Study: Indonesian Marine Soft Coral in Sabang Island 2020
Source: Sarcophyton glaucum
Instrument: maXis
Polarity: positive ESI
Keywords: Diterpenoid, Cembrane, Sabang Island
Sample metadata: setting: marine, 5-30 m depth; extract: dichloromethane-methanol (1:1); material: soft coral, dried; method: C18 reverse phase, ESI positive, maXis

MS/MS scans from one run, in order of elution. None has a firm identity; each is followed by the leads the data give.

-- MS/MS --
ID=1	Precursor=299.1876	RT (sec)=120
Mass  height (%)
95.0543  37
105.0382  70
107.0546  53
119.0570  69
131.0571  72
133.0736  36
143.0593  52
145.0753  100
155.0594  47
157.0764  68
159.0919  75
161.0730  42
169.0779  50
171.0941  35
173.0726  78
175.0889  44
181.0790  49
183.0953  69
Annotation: Not annotated.

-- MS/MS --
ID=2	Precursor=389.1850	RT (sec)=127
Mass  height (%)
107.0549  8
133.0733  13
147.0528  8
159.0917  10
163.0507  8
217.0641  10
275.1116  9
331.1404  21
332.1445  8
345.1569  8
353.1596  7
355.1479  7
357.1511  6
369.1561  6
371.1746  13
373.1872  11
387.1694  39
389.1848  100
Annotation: Neutral losses: H2O to 371.1746.

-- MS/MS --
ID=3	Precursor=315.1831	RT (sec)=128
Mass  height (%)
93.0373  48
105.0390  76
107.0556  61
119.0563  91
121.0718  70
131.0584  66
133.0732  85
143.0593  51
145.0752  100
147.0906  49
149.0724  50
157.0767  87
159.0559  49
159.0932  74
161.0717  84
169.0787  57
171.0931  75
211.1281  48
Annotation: No confident match or formula.

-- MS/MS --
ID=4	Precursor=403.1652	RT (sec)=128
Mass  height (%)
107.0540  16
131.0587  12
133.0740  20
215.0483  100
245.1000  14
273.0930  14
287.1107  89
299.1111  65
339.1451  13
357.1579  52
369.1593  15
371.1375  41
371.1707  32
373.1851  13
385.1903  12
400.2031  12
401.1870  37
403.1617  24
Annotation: Tentative formulas, best first: C16H27N4O6S+ (59% of fragment height). Neutral losses: CH4O to 371.1375, CH2O2 to 357.1579.

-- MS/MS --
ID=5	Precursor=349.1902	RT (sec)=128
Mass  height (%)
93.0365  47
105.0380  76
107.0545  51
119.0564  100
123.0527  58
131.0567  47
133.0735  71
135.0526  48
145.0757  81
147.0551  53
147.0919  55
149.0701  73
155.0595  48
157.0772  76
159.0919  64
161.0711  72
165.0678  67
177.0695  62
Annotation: Fragments with one fitting formula: 145.0757 C9H9N2+.

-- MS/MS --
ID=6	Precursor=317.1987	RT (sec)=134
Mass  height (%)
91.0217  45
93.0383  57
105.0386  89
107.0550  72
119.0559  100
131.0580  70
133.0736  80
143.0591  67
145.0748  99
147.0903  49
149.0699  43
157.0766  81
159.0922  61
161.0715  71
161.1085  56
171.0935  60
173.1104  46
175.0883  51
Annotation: Unassigned.

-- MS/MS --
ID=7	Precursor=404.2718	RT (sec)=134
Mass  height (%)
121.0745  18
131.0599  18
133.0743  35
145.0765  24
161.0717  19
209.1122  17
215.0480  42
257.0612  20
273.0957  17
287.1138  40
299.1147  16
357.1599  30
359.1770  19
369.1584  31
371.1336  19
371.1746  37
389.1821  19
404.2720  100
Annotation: Fragments with one fitting formula: 145.0765 C9H9N2+.

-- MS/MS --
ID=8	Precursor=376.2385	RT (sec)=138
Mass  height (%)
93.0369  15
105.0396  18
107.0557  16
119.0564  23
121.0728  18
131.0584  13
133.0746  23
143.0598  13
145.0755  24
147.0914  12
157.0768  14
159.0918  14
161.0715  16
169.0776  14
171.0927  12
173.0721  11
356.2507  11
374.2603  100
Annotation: Fragments with one fitting formula: 145.0755 C9H9N2+.

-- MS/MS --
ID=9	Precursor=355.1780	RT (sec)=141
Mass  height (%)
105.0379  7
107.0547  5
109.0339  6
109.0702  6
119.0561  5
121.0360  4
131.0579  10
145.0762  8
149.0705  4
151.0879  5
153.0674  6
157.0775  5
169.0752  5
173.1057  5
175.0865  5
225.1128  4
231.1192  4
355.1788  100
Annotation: Fragments with one fitting formula: 145.0762 C9H9N2+.

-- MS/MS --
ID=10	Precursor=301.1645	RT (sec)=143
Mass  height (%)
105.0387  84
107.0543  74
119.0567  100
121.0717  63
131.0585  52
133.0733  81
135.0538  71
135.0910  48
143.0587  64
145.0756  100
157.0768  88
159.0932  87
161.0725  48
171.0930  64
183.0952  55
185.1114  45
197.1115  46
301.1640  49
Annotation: Fragments with one fitting formula: 145.0756 C9H9N2+.

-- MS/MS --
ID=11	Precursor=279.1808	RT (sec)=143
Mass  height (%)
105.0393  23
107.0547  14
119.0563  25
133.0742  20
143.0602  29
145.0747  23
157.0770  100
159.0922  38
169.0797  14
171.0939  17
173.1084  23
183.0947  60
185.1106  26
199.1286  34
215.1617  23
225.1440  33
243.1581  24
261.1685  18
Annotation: Neutral losses: 2 H2O to 243.1581.

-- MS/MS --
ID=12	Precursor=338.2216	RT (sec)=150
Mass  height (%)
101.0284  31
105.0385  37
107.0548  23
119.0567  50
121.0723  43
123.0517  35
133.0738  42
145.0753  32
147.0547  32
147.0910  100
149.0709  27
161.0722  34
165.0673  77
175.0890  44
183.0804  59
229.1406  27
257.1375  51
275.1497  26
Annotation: No confident match or formula.

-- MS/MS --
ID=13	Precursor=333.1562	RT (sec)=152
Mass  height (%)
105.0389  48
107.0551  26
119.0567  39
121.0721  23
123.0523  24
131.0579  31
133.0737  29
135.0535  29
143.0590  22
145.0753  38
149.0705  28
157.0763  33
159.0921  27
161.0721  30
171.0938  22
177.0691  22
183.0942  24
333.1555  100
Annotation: Fragments with one fitting formula: 149.0705 C8H9N2O+.

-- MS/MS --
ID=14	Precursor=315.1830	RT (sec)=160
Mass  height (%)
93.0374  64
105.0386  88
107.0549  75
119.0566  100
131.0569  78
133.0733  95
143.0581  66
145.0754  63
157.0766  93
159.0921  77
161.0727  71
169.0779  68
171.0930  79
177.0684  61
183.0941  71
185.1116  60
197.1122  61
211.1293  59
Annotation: No confident match or formula.

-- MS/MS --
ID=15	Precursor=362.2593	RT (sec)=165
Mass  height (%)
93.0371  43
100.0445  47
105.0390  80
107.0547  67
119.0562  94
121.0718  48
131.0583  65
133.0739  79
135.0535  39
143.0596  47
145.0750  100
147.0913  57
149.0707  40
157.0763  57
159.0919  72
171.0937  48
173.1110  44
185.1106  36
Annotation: Unassigned.

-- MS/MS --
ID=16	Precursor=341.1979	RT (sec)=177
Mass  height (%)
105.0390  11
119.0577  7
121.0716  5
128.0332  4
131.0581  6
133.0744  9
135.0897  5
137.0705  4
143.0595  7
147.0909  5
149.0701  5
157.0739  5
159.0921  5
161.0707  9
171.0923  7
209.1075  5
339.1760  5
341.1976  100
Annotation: No confident match or formula.

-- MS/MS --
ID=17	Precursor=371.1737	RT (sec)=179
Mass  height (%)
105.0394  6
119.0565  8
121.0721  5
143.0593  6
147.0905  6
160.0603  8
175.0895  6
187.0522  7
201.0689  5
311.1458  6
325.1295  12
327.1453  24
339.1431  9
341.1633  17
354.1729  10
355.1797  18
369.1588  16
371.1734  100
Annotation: Neutral losses: CH2O to 341.1633. Fragments with one fitting formula: 160.0603 C6H10NO4+.

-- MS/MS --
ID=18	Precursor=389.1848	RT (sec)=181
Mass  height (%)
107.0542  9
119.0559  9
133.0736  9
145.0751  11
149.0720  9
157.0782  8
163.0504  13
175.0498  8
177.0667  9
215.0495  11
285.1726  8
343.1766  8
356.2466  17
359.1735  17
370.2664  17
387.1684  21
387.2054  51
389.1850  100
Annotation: Neutral losses: CH2O to 359.1735.

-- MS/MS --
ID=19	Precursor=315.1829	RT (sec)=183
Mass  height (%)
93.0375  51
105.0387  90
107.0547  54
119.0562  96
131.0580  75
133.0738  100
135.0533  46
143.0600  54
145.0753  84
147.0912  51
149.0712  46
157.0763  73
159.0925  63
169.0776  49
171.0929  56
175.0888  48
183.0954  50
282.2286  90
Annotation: No confident match or formula.

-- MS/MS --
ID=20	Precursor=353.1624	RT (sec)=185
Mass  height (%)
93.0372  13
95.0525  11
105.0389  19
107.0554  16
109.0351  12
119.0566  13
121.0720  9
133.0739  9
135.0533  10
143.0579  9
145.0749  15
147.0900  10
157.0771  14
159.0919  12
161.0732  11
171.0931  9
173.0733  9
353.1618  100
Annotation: Not annotated.

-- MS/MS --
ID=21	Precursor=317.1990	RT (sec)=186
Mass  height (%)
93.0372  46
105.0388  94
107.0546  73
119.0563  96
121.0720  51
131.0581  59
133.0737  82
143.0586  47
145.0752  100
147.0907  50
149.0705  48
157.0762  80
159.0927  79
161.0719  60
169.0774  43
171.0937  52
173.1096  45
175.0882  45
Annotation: Unassigned.

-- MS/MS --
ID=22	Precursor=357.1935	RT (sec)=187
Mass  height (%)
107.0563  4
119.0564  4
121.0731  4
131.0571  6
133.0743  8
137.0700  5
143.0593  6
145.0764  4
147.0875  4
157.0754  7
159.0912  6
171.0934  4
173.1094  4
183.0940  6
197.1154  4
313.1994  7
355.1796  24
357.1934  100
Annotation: Fragments with one fitting formula: 145.0764 C9H9N2+.

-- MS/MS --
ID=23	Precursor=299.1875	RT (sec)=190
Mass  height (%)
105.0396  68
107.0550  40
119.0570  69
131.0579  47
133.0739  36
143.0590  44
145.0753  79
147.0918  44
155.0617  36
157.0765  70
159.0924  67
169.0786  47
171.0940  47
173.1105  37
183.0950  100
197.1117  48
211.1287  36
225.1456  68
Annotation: Unknown.

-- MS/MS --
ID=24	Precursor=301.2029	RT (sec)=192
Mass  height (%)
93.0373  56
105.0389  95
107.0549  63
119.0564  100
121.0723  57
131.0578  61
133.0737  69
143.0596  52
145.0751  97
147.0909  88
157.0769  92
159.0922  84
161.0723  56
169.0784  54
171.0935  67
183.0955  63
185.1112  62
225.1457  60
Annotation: No annotation.

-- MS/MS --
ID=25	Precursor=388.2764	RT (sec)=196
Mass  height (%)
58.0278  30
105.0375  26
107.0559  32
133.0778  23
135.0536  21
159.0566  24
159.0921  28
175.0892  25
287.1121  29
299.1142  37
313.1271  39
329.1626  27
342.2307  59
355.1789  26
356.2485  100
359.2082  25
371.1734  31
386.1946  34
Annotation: Neutral losses: CH4O to 356.2485.
